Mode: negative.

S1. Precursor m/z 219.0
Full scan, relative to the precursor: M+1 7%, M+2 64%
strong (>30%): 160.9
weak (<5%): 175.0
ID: The ion is C8H5Cl2O3-. This scan alone may not settle the call. Retention time: 23.6 min. Collision energy 35.

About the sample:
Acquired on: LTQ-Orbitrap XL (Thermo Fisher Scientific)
Sample metadata: blank or medium control
Study: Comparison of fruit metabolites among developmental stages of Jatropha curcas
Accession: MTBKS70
